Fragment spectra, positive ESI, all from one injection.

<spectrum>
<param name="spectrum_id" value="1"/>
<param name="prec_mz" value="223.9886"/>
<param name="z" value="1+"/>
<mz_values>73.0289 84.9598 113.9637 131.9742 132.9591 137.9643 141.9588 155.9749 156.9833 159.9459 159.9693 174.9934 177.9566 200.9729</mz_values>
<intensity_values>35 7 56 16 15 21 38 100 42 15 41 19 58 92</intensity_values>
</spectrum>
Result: Reads as inorganic or metal-containing ion. Estimated probability 0.80. It comes off at 9.4 min.

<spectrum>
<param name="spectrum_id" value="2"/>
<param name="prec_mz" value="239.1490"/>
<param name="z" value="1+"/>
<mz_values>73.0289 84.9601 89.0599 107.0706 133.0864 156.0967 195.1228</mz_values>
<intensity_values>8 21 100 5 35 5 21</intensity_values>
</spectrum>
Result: [M+H]+ of C10H22O6, probably pentaethylene glycol, OCCOCCOCCOCCOCCO. Estimated probability 0.85. It comes off at 9.4 min.
Chance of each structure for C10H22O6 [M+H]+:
- pentaethylene glycol, OCCOCCOCCOCCOCCO: 85%
- not listed: 15%
Peak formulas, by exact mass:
- 195.1228: C8H19O5+
- 133.0864: C6H13O3+ (piece *CCOCCOCCO)
- 107.0706: C4H11O3+ (piece *OCCOCCO)
- 89.0599: C4H9O2+ (piece *CCOCCO)
- 73.0289: C3H5O2+

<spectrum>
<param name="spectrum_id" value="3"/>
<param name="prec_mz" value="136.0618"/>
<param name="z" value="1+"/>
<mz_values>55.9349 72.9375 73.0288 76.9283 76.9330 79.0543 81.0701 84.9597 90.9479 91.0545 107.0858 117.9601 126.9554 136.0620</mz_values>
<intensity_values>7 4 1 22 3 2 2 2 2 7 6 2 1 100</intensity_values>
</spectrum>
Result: The ion is C5H6N5+. A better scan would help confirm this. It comes off at 9.4 min.

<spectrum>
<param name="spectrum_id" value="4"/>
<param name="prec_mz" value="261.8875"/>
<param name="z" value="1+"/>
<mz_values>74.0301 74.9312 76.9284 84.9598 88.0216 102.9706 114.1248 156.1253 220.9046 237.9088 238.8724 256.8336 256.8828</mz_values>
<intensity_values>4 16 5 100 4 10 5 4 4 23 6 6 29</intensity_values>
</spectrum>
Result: Reads as inorganic or metal-containing ion. Estimated probability 0.80. It comes off at 9.5 min.

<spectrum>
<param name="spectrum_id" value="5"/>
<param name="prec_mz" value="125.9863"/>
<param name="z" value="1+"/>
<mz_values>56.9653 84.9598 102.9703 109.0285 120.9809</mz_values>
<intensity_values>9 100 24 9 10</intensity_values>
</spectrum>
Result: Likely calcium adduct ion: CaC3H4NO2+. Estimated probability 0.65. It comes off at 9.5 min.

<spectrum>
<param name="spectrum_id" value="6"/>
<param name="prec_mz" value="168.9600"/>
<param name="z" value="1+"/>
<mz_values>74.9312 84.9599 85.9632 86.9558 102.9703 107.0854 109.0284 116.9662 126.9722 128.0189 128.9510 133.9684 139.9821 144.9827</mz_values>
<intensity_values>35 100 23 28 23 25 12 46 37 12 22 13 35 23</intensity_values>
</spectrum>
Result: Reads as inorganic or metal-containing ion. Estimated probability 0.80. It comes off at 9.5 min.

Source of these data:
Source given for the study: environmental samples
Acquired on: Q Exactive
Preparation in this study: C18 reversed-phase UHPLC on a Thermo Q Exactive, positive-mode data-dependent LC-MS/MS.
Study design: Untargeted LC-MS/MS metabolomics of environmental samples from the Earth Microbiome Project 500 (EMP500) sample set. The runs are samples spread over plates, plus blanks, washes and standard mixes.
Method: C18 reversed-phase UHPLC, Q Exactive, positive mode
Dataset: EMP 500 Metabolomics
Accession: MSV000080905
